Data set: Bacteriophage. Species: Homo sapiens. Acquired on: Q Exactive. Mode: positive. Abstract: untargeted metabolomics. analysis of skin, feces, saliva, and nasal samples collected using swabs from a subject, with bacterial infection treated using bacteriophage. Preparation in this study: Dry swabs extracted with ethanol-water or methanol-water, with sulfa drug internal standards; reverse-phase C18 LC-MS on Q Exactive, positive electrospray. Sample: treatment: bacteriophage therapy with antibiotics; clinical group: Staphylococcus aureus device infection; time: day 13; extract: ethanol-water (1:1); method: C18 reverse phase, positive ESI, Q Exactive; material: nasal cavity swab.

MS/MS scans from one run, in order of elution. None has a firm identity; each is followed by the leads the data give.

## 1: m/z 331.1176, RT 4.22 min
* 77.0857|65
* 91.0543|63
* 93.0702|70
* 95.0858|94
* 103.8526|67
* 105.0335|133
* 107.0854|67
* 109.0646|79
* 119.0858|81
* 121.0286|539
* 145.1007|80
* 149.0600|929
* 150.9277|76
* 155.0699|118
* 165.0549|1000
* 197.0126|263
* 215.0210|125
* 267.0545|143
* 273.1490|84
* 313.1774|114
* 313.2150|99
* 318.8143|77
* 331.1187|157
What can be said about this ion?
Ion formula probably C18H19O6+.
Peak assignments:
- 331.1187 = C18H19O6+ (precursor)
- 165.0549 = C9H9O3+
- 155.0699 = C8H11O3+
- 149.0600 = C9H9O2+
- 145.1007 = C11H13+
- 121.0286 = C7H5O2+
- 119.0858 = C9H11+
- 109.0646 = C7H9O+
- 107.0854 = C8H11+
- 105.0335 = C7H5O+
- 95.0858 = C7H11+
- 93.0702 = C7H9+
- 91.0543 = C7H7+
Chance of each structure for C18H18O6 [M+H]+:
- O=C(OCCOCCOC(=O)c1ccc(O)cc1)c1ccccc1 (in silico) (9%)
- O=C(OCCOCCOC(=O)c1ccccc1O)c1ccccc1 (in silico) (8%)
- not listed (83%)

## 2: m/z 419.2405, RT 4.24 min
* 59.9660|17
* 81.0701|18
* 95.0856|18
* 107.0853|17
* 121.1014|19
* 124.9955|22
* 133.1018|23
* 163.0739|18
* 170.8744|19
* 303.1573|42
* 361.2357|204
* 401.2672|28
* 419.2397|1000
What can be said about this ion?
Ion formula probably C22H36NaO6+.
Peak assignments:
- 419.2397 = C22H36NaO6+ (precursor)
- 361.2357 = C20H34NaO4+ (loss of C2H2O2)
- 303.1573 = C16H24NaO4+
- 163.0739 = C8H12NaO2+
- 133.1018 = C10H13+
- 121.1014 = C9H13+
- 107.0853 = C8H11+
- 95.0856 = C7H11+
- 81.0701 = C6H9+

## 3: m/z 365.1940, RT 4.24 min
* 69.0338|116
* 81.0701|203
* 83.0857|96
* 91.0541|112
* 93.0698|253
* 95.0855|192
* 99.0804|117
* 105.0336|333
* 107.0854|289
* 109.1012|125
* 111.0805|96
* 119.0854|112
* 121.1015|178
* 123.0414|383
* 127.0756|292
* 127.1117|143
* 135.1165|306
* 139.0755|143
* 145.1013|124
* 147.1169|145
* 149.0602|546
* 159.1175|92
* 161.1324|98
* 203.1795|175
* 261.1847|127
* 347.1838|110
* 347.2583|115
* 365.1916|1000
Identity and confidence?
Ion formula probably C20H29O6+. This spectrum alone may not be enough to confirm it.
Peak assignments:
- 365.1916 = C20H29O6+ (precursor)
- 261.1847 = C17H25O2+
- 203.1795 = C15H23+
- 161.1324 = C12H17+
- 159.1175 = C12H15+
- 149.0602 = C9H9O2+
- 147.1169 = C11H15+
- 145.1013 = C11H13+
- 139.0755 = C8H11O2+
- 135.1165 = C10H15+
- 127.1117 = C8H15O+
- 127.0756 = C7H11O2+
- 121.1015 = C9H13+
- 119.0854 = C9H11+
- 111.0805 = C7H11O+
- 109.1012 = C8H13+
- 107.0854 = C8H11+
- 105.0336 = C7H5O+
- 99.0804 = C6H11O+
- 95.0855 = C7H11+
- 93.0698 = C7H9+
- 91.0541 = C7H7+
- 83.0857 = C6H11+
- 81.0701 = C6H9+
- 69.0338 = C4H5O+

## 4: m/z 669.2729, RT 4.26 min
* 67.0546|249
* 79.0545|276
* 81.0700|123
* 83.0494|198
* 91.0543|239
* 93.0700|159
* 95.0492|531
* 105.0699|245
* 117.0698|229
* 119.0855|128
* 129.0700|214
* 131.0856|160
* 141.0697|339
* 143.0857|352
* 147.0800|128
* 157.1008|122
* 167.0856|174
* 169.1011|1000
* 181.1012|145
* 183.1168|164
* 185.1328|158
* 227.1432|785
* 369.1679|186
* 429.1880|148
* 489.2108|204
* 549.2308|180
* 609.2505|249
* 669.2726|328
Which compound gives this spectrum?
C30H46NaO15+; most likely C30H46O15 as [M+Na]+. No structure assigned. This ion alone may not settle the call.
Peak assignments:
- 669.2726 = C30H46NaO15+ (precursor)
- 609.2505 = C28H42NaO13+ (loss of C2H4O2)
- 489.2108 = C24H34NaO9+
- 429.1880 = C22H30NaO7+
- 369.1679 = C20H26NaO5+
- 227.1432 = C16H19O+
- 185.1328 = C14H17+
- 183.1168 = C14H15+
- 181.1012 = C14H13+
- 169.1011 = C13H13+
- 167.0856 = C13H11+
- 157.1008 = C12H13+
- 147.0800 = C10H11O+
- 143.0857 = C11H11+
- 141.0697 = C11H9+
- 131.0856 = C10H11+
- 129.0700 = C10H9+
- 119.0855 = C9H11+
- 117.0698 = C9H9+
- 105.0699 = C8H9+
- 95.0492 = C6H7O+
- 93.0700 = C7H9+
- 91.0543 = C7H7+
- 83.0494 = C5H7O+
- 81.0700 = C6H9+
- 79.0545 = C6H7+
- 67.0546 = C5H7+

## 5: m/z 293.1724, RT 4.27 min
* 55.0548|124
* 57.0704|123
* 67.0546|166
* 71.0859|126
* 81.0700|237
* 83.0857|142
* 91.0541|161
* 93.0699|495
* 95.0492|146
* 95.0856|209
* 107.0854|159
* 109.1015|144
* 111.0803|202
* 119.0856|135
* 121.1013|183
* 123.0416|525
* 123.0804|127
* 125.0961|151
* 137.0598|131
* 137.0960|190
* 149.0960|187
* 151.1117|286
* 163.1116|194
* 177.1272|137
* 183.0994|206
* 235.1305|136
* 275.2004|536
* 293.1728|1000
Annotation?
Ion formula probably C15H26NaO4+. A better scan would help confirm this.
Peak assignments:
- 293.1728 = C15H26NaO4+ (precursor)
- 235.1305 = C12H20NaO3+ (loss of C3H6O)
- 183.0994 = C8H16NaO3+
- 177.1272 = C12H17O+
- 163.1116 = C11H15O+
- 151.1117 = C10H15O+
- 149.0960 = C10H13O+
- 137.0960 = C9H13O+
- 137.0598 = C8H9O2+
- 125.0961 = C8H13O+
- 123.0804 = C8H11O+
- 123.0416 = C5H8NaO2+
- 121.1013 = C9H13+
- 119.0856 = C9H11+
- 111.0803 = C7H11O+
- 109.1015 = C8H13+
- 107.0854 = C8H11+
- 95.0856 = C7H11+
- 95.0492 = C6H7O+
- 93.0699 = C7H9+
- 91.0541 = C7H7+
- 83.0857 = C6H11+
- 81.0700 = C6H9+
- 71.0859 = C5H11+
- 67.0546 = C5H7+
- 57.0704 = C4H9+
- 55.0548 = C4H7+

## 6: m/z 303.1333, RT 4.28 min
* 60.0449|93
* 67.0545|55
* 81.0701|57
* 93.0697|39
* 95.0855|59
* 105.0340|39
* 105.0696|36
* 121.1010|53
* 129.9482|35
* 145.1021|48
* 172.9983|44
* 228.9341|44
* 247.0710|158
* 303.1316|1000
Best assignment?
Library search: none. Candidate ion formulas, none certain: C16H19N2O4+ (73% of fragment height). If right, neutral C16H18N2O4, [M+H]+. Under C16H19N2O4+: assigned ions: 247.0710 C12H11N2O4+, 145.1021 C11H13+, 121.1010 C9H13+, 105.0696 C8H9+, 105.0340 C7H5O+, 95.0855 C7H11+, 93.0697 C7H9+, 81.0701 C6H9+, 67.0545 C5H7+, 60.0449 C2H6NO+. Losses from the precursor: C4H8 to 247.0710.

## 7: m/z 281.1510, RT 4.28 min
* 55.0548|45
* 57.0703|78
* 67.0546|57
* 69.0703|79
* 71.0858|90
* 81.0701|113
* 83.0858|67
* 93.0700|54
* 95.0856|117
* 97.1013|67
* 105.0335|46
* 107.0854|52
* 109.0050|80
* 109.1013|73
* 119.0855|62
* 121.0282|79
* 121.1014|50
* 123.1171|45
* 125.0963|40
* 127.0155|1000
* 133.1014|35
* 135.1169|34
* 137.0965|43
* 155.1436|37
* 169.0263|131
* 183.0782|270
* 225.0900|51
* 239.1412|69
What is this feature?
Ion formula probably C17H22NaO2+. This ion alone may not settle the call.
Peak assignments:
- 239.1412 = C15H20NaO+ (loss of C2H2O)
- 183.0782 = C11H12NaO+ (loss of C6H10O)
- 169.0263 = C9H6NaO2+
- 137.0965 = C9H13O+
- 127.0155 = C7H4NaO+
- 125.0963 = C8H13O+
- 123.1171 = C9H15+
- 121.1014 = C9H13+
- 121.0282 = C7H5O2+
- 119.0855 = C9H11+
- 109.1013 = C8H13+
- 107.0854 = C8H11+
- 105.0335 = C7H5O+
- 97.1013 = C7H13+
- 95.0856 = C7H11+
- 93.0700 = C7H9+
- 83.0858 = C6H11+
- 81.0701 = C6H9+
- 71.0858 = C5H11+
- 69.0703 = C5H9+
- 67.0546 = C5H7+
- 57.0703 = C4H9+
- 55.0548 = C4H7+

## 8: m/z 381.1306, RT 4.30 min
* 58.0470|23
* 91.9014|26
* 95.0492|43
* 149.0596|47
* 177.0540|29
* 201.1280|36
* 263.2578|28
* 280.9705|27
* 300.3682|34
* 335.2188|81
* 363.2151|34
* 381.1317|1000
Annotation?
Ion formula probably C20H22NaO6+. A better scan would help confirm this.

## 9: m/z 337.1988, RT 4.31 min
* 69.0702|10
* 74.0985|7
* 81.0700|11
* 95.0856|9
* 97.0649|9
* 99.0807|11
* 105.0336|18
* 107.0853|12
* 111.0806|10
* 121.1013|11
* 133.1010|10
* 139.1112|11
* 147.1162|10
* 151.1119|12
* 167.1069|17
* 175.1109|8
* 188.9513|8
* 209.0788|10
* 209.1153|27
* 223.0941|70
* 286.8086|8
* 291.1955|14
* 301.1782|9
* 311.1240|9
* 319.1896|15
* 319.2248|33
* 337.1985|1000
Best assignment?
Ion formula probably C17H30NaO5+. A better scan would help confirm this.
Peak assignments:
- 337.1985 = C17H30NaO5+ (precursor)
- 223.0941 = C10H16NaO4+
- 209.1153 = C10H18NaO3+
- 209.0788 = C9H14NaO4+
- 175.1109 = C12H15O+
- 167.1069 = C10H15O2+
- 151.1119 = C10H15O+
- 147.1162 = C11H15+
- 139.1112 = C9H15O+
- 133.1010 = C10H13+
- 121.1013 = C9H13+
- 111.0806 = C7H11O+
- 107.0853 = C8H11+
- 105.0336 = C7H5O+
- 99.0807 = C6H11O+
- 97.0649 = C6H9O+
- 95.0856 = C7H11+
- 81.0700 = C6H9+
- 69.0702 = C5H9+

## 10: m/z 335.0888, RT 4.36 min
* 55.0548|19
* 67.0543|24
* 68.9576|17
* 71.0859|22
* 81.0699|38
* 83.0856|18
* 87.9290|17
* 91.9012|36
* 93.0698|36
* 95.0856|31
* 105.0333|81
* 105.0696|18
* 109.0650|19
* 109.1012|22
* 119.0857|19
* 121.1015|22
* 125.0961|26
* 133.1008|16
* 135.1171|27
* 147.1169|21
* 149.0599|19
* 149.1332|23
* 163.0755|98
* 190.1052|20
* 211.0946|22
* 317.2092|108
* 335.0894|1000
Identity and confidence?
Ion formula C18H16NaO5+; adduct and structure open. This ion alone may not settle the call.
Peak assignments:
- 335.0894 = C18H16NaO5+ (precursor)
- 163.0755 = C10H11O2+
- 149.0599 = C9H9O2+
- 133.1008 = C10H13+
- 119.0857 = C9H11+
- 109.0650 = C7H9O+
- 105.0696 = C8H9+
- 105.0333 = C7H5O+
- 95.0856 = C7H11+
- 93.0698 = C7H9+
- 83.0856 = C6H11+
- 81.0699 = C6H9+
- 67.0543 = C5H7+
- 55.0548 = C4H7+

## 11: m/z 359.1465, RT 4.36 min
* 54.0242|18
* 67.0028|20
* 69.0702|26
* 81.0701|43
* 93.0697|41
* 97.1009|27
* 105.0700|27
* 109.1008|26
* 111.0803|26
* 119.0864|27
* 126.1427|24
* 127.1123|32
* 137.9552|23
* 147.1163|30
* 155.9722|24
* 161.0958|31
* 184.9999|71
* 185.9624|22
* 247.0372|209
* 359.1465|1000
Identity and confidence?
Ion formula probably C18H24NaO6+. A better scan would help confirm this.
Peak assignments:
- 359.1465 = C18H24NaO6+ (precursor)
- 161.0958 = C11H13O+
- 147.1163 = C11H15+
- 127.1123 = C8H15O+
- 119.0864 = C9H11+
- 111.0803 = C7H11O+
- 109.1008 = C8H13+
- 105.0700 = C8H9+
- 97.1009 = C7H13+
- 93.0697 = C7H9+
- 81.0701 = C6H9+
- 69.0702 = C5H9+
- 67.0028 = H3O4+

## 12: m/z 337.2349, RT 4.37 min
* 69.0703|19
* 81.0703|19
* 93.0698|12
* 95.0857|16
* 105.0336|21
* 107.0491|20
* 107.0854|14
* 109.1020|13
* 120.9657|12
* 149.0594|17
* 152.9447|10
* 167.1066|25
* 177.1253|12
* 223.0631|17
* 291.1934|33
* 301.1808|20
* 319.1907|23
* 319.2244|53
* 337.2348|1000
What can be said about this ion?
Ion formula probably C18H34NaO4+.
Peak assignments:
- 337.2348 = C18H34NaO4+ (precursor)
- 319.2244 = C18H32NaO3+ (loss of H2O)
- 291.1934 = C16H28NaO3+ (loss of C2H6O)
- 177.1253 = C10H18NaO+
- 167.1066 = C10H15O2+
- 109.1020 = C8H13+
- 107.0854 = C8H11+
- 107.0491 = C7H7O+
- 105.0336 = C7H5O+
- 95.0857 = C7H11+
- 93.0698 = C7H9+
- 81.0703 = C6H9+
- 69.0703 = C5H9+

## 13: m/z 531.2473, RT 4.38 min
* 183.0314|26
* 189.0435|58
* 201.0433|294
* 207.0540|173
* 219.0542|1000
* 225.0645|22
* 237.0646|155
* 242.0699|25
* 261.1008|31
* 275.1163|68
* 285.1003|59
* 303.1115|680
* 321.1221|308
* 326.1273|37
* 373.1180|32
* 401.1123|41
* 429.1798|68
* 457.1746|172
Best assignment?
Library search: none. Candidate ion formulas, none certain: C27H41NaO7P+ (98% of fragment height).

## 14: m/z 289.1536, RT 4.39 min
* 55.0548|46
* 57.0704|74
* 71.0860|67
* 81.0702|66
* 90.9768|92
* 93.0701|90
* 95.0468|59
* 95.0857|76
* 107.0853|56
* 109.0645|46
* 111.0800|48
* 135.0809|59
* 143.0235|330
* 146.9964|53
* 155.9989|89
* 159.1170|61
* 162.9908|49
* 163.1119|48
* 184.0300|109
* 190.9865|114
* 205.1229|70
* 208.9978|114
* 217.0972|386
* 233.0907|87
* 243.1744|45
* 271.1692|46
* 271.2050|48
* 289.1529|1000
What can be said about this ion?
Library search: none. Candidate ion formulas, none certain: C12H27NaO4P+ (62% of fragment height). Losses from the precursor: C4H8 to 233.0907. Low-mass fragments fit 163.1119 C11H15O+, 159.1170 C12H15+, 135.0809 C9H11O+, 109.0645 C7H9O+, 107.0853 C8H11+, 95.0857 C7H11+, 93.0701 C7H9+, 81.0702 C6H9+, 71.0860 C5H11+, 57.0704 C4H9+, 55.0548 C4H7+.

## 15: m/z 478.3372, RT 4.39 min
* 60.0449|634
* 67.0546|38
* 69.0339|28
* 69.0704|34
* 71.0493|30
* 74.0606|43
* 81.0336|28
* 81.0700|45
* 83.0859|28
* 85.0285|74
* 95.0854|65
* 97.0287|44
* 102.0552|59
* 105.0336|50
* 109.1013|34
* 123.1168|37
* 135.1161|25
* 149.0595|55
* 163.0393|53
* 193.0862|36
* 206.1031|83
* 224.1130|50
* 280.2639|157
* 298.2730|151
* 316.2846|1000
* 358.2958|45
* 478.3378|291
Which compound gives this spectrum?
Tentatively the lipid HexCer 18:0;O2 (C24H47NO8, [M+H]+).
Peak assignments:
- 478.3378 = C24H48NO8+ (precursor)
- 358.2958 = C20H40NO4+
- 316.2846 = C18H38NO3+
- 298.2730 = C18H36NO2+
- 280.2639 = C18H34NO+
- 224.1130 = C8H18NO6+
- 206.1031 = C8H16NO5+
- 163.0393 = C9H7O3+
- 149.0595 = C9H9O2+
- 105.0336 = C7H5O+
- 102.0552 = C4H8NO2+
- 97.0287 = C5H5O2+
- 95.0854 = C7H11+
- 85.0285 = C4H5O2+
- 81.0700 = C6H9+
- 74.0606 = C3H8NO+
- 60.0449 = C2H6NO+

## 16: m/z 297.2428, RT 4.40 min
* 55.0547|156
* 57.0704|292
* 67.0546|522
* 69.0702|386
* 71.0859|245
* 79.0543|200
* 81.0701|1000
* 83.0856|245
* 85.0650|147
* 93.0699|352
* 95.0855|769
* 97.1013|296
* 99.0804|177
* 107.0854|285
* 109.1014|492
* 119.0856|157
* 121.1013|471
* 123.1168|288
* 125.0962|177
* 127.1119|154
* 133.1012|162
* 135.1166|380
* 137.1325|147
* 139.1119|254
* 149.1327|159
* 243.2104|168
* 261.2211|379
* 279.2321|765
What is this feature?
Tentatively the lipid FA 18:1;O2 (C18H34O4, [M+H-H2O]+).
Peak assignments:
- 279.2321 = C18H31O2+ (loss of H2O)
- 261.2211 = C18H29O+ (loss of 2 H2O)
- 243.2104 = C18H27+ (loss of 3 H2O)
- 149.1327 = C11H17+
- 139.1119 = C9H15O+
- 137.1325 = C10H17+
- 135.1166 = C10H15+
- 133.1012 = C10H13+
- 127.1119 = C8H15O+
- 125.0962 = C8H13O+
- 123.1168 = C9H15+
- 121.1013 = C9H13+
- 119.0856 = C9H11+
- 109.1014 = C8H13+
- 107.0854 = C8H11+
- 99.0804 = C6H11O+
- 97.1013 = C7H13+
- 95.0855 = C7H11+
- 93.0699 = C7H9+
- 85.0650 = C5H9O+
- 83.0856 = C6H11+
- 81.0701 = C6H9+
- 79.0543 = C6H7+
- 71.0859 = C5H11+
- 69.0702 = C5H9+
- 67.0546 = C5H7+
- 57.0704 = C4H9+
- 55.0547 = C4H7+

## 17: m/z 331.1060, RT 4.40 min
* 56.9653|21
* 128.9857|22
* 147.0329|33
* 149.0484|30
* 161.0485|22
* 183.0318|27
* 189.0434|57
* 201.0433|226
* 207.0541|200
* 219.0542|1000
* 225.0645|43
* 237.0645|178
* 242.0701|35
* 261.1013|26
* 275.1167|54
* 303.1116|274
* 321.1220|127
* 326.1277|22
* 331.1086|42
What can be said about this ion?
Reads as metal adduct ion.

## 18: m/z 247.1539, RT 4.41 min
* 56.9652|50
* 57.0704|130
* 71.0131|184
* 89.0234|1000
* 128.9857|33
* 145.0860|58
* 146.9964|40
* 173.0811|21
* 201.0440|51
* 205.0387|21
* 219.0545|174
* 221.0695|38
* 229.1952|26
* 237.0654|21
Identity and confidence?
[M+H]+ of C12H22O5; best candidate, uncertain: dibutyl (s)-malate, CCCCOC(=O)CC(O)C(=O)OCCCC. Class: Hydroxy acids and derivatives.
Peak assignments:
- 145.0860 = C7H13O3+
- 89.0234 = C3H5O3+
- 71.0131 = C3H3O2+
- 57.0704 = C4H9+
Chance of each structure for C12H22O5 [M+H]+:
- dibutyl (s)-malate, CCCCOC(=O)CC(O)C(=O)OCCCC (56%)
- not listed (44%)

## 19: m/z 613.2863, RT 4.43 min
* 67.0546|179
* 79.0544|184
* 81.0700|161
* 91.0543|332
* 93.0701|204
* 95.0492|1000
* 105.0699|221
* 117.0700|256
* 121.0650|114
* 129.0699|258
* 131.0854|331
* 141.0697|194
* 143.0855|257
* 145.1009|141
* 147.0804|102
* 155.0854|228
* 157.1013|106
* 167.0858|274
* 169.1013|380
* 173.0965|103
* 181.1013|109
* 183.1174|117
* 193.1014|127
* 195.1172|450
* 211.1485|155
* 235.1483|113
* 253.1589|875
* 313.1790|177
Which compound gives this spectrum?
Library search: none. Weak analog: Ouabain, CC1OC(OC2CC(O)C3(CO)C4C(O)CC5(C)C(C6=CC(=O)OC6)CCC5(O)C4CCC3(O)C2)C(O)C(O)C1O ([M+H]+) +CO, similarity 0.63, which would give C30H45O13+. Candidate ion formulas, none certain: C30H45O13+ (100% of fragment height). Low-mass fragments fit 169.1013 C13H13+, 157.1013 C12H13+, 155.0854 C12H11+, 145.1009 C11H13+, 143.0855 C11H11+, 141.0697 C11H9+, 131.0854 C10H11+, 129.0699 C10H9+, 121.0650 C8H9O+, 117.0700 C9H9+, 105.0699 C8H9+, 95.0492 C6H7O+, 93.0701 C7H9+, 91.0543 C7H7+, 81.0700 C6H9+, 79.0544 C6H7+, 67.0546 C5H7+. Often a marker: 91.0543 (benzyl or tropylium); isomers are possible.
